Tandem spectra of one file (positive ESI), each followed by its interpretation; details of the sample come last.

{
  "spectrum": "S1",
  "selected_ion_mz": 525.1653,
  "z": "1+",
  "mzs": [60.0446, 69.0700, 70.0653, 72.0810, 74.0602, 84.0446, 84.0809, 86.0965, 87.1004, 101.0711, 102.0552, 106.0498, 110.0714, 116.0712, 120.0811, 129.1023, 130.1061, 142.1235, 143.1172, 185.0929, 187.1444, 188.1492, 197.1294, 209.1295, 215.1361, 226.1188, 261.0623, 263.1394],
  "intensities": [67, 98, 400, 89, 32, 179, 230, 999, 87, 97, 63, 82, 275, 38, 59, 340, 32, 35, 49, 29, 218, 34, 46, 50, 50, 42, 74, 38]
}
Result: Fragments with one fitting formula: 129.1023 C6H13N2O+, 120.0811 C8H10N+, 110.0714 C5H8N3+, 106.0498 C3H8NO3+, 102.0552 C4H8NO2+, 101.0711 C4H9N2O+, 86.0965 C5H12N+, 84.0809 C5H10N+, 84.0446 C4H6NO+, 72.0810 C4H10N+, 70.0653 C4H8N+, 69.0700 C5H9+, 60.0446 C2H6NO+. The spectrum may be mixed. It comes off at 355 s. Collision energy 32.

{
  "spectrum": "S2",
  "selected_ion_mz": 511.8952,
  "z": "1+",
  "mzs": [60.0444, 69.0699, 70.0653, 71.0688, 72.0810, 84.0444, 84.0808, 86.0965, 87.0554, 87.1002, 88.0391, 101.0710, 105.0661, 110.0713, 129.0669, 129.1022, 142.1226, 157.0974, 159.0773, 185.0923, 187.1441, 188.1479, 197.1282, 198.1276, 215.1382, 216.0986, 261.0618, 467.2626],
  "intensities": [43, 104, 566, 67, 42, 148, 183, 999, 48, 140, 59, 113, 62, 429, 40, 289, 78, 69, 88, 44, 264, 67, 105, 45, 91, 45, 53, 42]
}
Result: Fragments with one fitting formula: 157.0974 C7H13N2O2+, 142.1226 C8H16NO+, 129.1022 C6H13N2O+, 110.0713 C5H8N3+, 105.0661 C3H9N2O2+, 101.0710 C4H9N2O+, 88.0391 C3H6NO2+, 86.0965 C5H12N+, 84.0808 C5H10N+, 84.0444 C4H6NO+, 70.0653 C4H8N+, 69.0699 C5H9+. The spectrum may be mixed. It comes off at 358 s. Collision energy 32.

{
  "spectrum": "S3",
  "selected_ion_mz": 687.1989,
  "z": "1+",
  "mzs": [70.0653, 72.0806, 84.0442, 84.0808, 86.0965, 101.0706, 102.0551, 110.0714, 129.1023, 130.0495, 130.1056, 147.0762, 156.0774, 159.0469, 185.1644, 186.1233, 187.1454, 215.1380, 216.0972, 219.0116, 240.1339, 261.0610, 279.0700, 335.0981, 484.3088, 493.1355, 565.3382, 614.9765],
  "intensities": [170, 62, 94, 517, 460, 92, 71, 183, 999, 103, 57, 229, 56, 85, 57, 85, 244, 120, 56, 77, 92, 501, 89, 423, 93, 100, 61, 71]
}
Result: Fragments with one fitting formula: 147.0762 C5H11N2O3+, 130.0495 C5H8NO3+, 129.1023 C6H13N2O+, 110.0714 C5H8N3+, 102.0551 C4H8NO2+, 101.0706 C4H9N2O+, 86.0965 C5H12N+, 84.0808 C5H10N+, 84.0442 C4H6NO+, 72.0806 C4H10N+, 70.0653 C4H8N+. It comes off at 349 s. Collision energy 32.

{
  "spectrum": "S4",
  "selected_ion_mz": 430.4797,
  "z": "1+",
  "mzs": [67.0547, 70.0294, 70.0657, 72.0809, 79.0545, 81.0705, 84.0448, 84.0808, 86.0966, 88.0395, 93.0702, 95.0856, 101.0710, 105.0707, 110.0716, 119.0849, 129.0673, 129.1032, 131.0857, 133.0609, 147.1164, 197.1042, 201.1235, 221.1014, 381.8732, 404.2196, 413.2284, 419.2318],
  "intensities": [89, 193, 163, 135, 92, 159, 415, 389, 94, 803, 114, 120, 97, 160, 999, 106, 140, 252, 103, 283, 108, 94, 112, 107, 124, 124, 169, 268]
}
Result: Fragments with one fitting formula: 147.1164 C11H15+, 131.0857 C10H11+, 110.0716 C5H8N3+, 101.0710 C4H9N2O+, 95.0856 C7H11+, 93.0702 C7H9+, 88.0395 C3H6NO2+, 86.0966 C5H12N+, 84.0808 C5H10N+, 84.0448 C4H6NO+, 81.0705 C6H9+, 79.0545 C6H7+, 72.0809 C4H10N+, 70.0657 C4H8N+, 70.0294 C3H4NO+, 67.0547 C5H7+. The spectrum may be mixed. It comes off at 360 s. Collision energy 32.

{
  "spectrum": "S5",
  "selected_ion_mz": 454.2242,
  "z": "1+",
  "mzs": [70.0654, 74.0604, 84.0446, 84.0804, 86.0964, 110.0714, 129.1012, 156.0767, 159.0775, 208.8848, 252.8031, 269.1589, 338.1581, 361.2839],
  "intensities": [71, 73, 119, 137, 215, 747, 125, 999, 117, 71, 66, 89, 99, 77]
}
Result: Fragments with one fitting formula: 156.0767 C6H10N3O2+, 110.0714 C5H8N3+, 86.0964 C5H12N+, 84.0804 C5H10N+, 84.0446 C4H6NO+, 74.0604 C3H8NO+, 70.0654 C4H8N+. The spectrum may be mixed. It comes off at 363 s. Collision energy 32.

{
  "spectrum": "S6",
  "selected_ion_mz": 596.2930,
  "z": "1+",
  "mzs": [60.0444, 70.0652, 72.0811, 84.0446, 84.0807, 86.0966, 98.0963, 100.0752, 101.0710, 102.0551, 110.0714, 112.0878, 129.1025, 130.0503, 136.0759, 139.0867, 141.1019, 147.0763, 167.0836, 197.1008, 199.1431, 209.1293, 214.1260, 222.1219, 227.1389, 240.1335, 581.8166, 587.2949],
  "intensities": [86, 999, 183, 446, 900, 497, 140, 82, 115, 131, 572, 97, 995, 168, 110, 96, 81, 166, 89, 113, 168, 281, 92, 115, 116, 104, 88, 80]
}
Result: Fragments with one fitting formula: 147.0763 C5H11N2O3+, 139.0867 C7H11N2O+, 136.0759 C8H10NO+, 130.0503 C5H8NO3+, 129.1025 C6H13N2O+, 110.0714 C5H8N3+, 102.0551 C4H8NO2+, 101.0710 C4H9N2O+, 98.0963 C6H12N+, 86.0966 C5H12N+, 84.0807 C5H10N+, 84.0446 C4H6NO+, 72.0811 C4H10N+, 70.0652 C4H8N+, 60.0444 C2H6NO+. It comes off at 356 s. Collision energy 32.

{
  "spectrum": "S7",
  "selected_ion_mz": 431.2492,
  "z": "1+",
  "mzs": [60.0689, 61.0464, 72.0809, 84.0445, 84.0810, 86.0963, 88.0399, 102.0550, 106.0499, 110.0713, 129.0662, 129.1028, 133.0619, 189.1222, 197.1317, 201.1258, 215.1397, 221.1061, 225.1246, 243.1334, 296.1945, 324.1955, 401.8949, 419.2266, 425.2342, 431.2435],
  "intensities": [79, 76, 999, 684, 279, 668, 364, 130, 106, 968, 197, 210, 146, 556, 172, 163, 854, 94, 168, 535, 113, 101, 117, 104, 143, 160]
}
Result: Fragments with one fitting formula: 129.1028 C6H13N2O+, 129.0662 C5H9N2O2+, 110.0713 C5H8N3+, 106.0499 C3H8NO3+, 102.0550 C4H8NO2+, 88.0399 C3H6NO2+, 86.0963 C5H12N+, 84.0810 C5H10N+, 84.0445 C4H6NO+, 72.0809 C4H10N+. The spectrum may be mixed. It comes off at 364 s. Collision energy 32.

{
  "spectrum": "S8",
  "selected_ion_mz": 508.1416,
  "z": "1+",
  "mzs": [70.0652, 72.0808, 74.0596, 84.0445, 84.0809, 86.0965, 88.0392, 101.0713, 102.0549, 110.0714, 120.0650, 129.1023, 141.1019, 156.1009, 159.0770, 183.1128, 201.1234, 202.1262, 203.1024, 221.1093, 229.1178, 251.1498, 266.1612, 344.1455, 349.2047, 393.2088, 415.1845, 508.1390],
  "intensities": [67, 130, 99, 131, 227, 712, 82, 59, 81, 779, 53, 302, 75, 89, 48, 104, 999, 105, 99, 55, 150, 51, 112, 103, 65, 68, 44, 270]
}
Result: Fragments with one fitting formula: 141.1019 C7H13N2O+, 129.1023 C6H13N2O+, 120.0650 C4H10NO3+, 110.0714 C5H8N3+, 102.0549 C4H8NO2+, 101.0713 C4H9N2O+, 88.0392 C3H6NO2+, 86.0965 C5H12N+, 84.0809 C5H10N+, 84.0445 C4H6NO+, 74.0596 C3H8NO+, 72.0808 C4H10N+, 70.0652 C4H8N+. The spectrum may be mixed. It comes off at 349 s. Collision energy 32.

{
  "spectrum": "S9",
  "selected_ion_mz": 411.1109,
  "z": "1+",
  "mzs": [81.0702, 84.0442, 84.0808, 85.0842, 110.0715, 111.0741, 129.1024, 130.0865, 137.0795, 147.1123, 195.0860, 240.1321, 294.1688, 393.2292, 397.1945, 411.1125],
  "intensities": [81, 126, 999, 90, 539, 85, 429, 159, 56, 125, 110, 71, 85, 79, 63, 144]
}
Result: Tentative formulas, best first: C11H19N6O11+ (score 0.09, explains 66%). Fragments with one fitting formula: 130.0865 C6H12NO2+, 129.1024 C6H13N2O+, 110.0715 C5H8N3+, 84.0808 C5H10N+, 84.0442 C4H6NO+, 81.0702 C6H9+. It comes off at 349 s. Collision energy 32.

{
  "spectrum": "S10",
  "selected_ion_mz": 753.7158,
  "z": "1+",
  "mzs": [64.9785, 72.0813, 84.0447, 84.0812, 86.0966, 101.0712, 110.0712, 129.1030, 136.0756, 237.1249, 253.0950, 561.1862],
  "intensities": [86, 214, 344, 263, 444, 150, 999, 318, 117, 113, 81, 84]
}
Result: Fragments with one fitting formula: 136.0756 C8H10NO+, 110.0712 C5H8N3+, 101.0712 C4H9N2O+, 86.0966 C5H12N+, 84.0812 C5H10N+, 84.0447 C4H6NO+, 72.0813 C4H10N+. It comes off at 350 s. Collision energy 32.

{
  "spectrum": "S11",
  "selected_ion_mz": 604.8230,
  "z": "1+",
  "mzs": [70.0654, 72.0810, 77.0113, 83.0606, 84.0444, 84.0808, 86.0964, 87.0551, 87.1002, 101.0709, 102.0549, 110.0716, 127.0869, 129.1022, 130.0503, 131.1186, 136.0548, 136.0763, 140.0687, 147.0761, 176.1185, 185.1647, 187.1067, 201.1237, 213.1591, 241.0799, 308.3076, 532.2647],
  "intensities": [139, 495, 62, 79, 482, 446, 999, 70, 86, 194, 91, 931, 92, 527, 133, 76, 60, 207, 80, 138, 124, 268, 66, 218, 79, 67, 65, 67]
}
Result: Fragments with one fitting formula: 147.0761 C5H11N2O3+, 136.0763 C8H10NO+, 131.1186 C6H15N2O+, 130.0503 C5H8NO3+, 129.1022 C6H13N2O+, 127.0869 C6H11N2O+, 110.0716 C5H8N3+, 102.0549 C4H8NO2+, 101.0709 C4H9N2O+, 87.0551 C3H7N2O+, 86.0964 C5H12N+, 84.0808 C5H10N+, 84.0444 C4H6NO+, 83.0606 C4H7N2+, 72.0810 C4H10N+, 70.0654 C4H8N+. It comes off at 347 s. Collision energy 32.

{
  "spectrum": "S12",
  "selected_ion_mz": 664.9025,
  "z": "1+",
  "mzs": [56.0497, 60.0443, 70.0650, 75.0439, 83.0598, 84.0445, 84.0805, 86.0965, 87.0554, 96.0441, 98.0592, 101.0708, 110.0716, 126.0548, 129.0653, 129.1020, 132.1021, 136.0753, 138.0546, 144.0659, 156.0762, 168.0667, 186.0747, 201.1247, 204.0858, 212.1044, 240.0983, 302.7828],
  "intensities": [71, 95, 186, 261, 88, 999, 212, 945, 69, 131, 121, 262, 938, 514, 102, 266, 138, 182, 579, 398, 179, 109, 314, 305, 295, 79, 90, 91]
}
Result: Fragments with one fitting formula: 144.0659 C6H10NO3+, 132.1021 C6H14NO2+, 129.1020 C6H13N2O+, 126.0548 C6H8NO2+, 110.0716 C5H8N3+, 101.0708 C4H9N2O+, 96.0441 C5H6NO+, 87.0554 C3H7N2O+, 86.0965 C5H12N+, 84.0805 C5H10N+, 84.0445 C4H6NO+, 75.0439 C3H7O2+, 70.0650 C4H8N+, 60.0443 C2H6NO+, 56.0497 C3H6N+. It comes off at 362 s. Collision energy 32.

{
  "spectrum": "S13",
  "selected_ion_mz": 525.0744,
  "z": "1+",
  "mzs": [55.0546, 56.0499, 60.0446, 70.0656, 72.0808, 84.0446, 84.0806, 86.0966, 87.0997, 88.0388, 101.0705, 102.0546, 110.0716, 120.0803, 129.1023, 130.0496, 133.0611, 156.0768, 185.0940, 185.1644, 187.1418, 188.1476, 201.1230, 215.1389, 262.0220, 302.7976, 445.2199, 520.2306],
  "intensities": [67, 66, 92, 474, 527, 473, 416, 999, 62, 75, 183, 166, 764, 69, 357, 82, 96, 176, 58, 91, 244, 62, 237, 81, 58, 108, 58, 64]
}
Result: Fragments with one fitting formula: 156.0768 C6H10N3O2+, 130.0496 C5H8NO3+, 129.1023 C6H13N2O+, 120.0803 C8H10N+, 110.0716 C5H8N3+, 102.0546 C4H8NO2+, 101.0705 C4H9N2O+, 88.0388 C3H6NO2+, 86.0966 C5H12N+, 84.0806 C5H10N+, 84.0446 C4H6NO+, 72.0808 C4H10N+, 70.0656 C4H8N+, 60.0446 C2H6NO+, 56.0499 C3H6N+, 55.0546 C4H7+. The spectrum may be mixed. It comes off at 346 s. Collision energy 32.

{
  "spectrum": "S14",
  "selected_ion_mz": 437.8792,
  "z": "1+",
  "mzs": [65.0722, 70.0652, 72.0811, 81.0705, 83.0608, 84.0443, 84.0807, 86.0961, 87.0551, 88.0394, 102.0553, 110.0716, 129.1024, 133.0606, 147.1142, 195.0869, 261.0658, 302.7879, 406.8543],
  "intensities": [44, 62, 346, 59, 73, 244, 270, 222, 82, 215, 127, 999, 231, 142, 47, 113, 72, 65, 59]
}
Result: Fragments with one fitting formula: 129.1024 C6H13N2O+, 110.0716 C5H8N3+, 102.0553 C4H8NO2+, 88.0394 C3H6NO2+, 87.0551 C3H7N2O+, 86.0961 C5H12N+, 84.0807 C5H10N+, 84.0443 C4H6NO+, 83.0608 C4H7N2+, 81.0705 C6H9+, 72.0811 C4H10N+, 70.0652 C4H8N+. The spectrum may be mixed. It comes off at 347 s. Collision energy 32.

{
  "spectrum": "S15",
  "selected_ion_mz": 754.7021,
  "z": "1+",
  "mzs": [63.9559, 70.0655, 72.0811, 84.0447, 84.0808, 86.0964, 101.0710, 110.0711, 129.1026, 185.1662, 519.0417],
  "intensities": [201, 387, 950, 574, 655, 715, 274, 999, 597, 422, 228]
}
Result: Tentative formulas, best first: C45H92N3O5+ (score 0.14, explains 80%). Fragments with one fitting formula: 129.1026 C6H13N2O+, 110.0711 C5H8N3+, 101.0710 C4H9N2O+, 86.0964 C5H12N+, 84.0808 C5H10N+, 84.0447 C4H6NO+, 72.0811 C4H10N+, 70.0655 C4H8N+. It comes off at 347 s. Collision energy 32.

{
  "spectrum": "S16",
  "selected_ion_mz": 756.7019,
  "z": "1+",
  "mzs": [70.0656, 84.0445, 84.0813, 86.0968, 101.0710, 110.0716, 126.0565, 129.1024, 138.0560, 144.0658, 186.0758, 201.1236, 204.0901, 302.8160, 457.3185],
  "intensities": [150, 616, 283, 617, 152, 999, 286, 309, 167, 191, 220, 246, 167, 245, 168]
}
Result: Fragments with one fitting formula: 144.0658 C6H10NO3+, 129.1024 C6H13N2O+, 110.0716 C5H8N3+, 101.0710 C4H9N2O+, 86.0968 C5H12N+, 84.0813 C5H10N+, 84.0445 C4H6NO+, 70.0656 C4H8N+. The spectrum may be mixed. It comes off at 363 s. Collision energy 32.

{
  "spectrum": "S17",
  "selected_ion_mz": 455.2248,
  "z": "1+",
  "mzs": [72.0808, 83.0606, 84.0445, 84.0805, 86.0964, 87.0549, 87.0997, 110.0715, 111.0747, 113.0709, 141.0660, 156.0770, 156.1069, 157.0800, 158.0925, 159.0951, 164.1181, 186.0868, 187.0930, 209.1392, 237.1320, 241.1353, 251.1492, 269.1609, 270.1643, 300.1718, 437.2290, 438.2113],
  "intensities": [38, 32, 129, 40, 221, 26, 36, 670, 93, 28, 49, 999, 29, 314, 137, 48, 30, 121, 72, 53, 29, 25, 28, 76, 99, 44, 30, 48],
  "annotation": ["", "", "C4H6NO+", "C5H10N+", "C5H12N+", "", "", "C5H8N3+", "", "", "C6H9N2O2+", "C6H10N3O2+", "", "", "C6H12N3O2+", "", "", "C7H12N3O3+", "", "", "", "", "", "C12H21N4O3+ loss of C7H10N2O4", "", "C17H22N3O2+ loss of C2H9N3O5", "", ""]
}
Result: Ion C19H31N6O7+, likely [M+H]+ of C19H30N6O7; structure open. Class: Polypeptides. Estimated probability 0.89. It comes off at 366 s. Collision energy 32.
Candidates for C19H30N6O7 [M+H]+, with the chance of each: CCC(C)C(NC(=O)CNC(=O)C(N)CCC(=O)O)C(=O)NC(Cc1cnc[nH]1)C(=O)O (in silico) (0.12); CC(C)CC(NC(=O)CNC(=O)C(N)CCC(=O)O)C(=O)NC(Cc1cnc[nH]1)C(=O)O (in silico) (0.04); other (0.84)

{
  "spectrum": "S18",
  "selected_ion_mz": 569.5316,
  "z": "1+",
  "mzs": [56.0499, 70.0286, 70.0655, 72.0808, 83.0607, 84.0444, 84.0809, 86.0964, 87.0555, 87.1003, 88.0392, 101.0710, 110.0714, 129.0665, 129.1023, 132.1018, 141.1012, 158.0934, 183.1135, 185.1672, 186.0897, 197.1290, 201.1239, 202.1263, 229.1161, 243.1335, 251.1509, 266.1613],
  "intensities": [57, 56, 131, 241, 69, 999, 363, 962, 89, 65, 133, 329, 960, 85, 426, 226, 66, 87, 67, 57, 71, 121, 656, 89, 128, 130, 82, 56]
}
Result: Fragments with one fitting formula: 132.1018 C6H14NO2+, 129.1023 C6H13N2O+, 129.0665 C5H9N2O2+, 110.0714 C5H8N3+, 101.0710 C4H9N2O+, 88.0392 C3H6NO2+, 87.0555 C3H7N2O+, 86.0964 C5H12N+, 84.0809 C5H10N+, 84.0444 C4H6NO+, 83.0607 C4H7N2+, 72.0808 C4H10N+, 70.0655 C4H8N+, 70.0286 C3H4NO+, 56.0499 C3H6N+. The spectrum may be mixed. It comes off at 349 s. Collision energy 32.

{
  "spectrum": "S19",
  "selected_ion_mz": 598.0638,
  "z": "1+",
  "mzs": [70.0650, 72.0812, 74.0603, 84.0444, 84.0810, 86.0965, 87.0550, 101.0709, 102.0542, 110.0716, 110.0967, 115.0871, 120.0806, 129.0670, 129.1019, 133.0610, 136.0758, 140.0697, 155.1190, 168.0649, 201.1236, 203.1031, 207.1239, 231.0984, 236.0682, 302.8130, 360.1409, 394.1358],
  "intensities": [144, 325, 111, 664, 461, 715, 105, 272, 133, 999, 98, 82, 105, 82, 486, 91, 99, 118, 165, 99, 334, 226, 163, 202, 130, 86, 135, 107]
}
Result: Fragments with one fitting formula: 136.0758 C8H10NO+, 129.1019 C6H13N2O+, 120.0806 C8H10N+, 115.0871 C5H11N2O+, 110.0967 C7H12N+, 110.0716 C5H8N3+, 101.0709 C4H9N2O+, 87.0550 C3H7N2O+, 86.0965 C5H12N+, 84.0810 C5H10N+, 84.0444 C4H6NO+, 74.0603 C3H8NO+, 72.0812 C4H10N+, 70.0650 C4H8N+. It comes off at 347 s. Collision energy 32.

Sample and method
Organism or sample type: Homo sapiens
Instrument: Thermo Q Exactive HF-X Orbitrap
Preparation in this study: Seminal plasma (50 µL) extracted with methanol containing tryptophan-d5, dried, reconstituted in water-methanol; reversed-phase UPLC HSS T3 C18, Q Exactive HF-X Orbitrap.
Clinical group: normal semen quality
Material: seminal plasma
Birth outcome: Not-live birth
This injection: seminal quality: NSQ
Study: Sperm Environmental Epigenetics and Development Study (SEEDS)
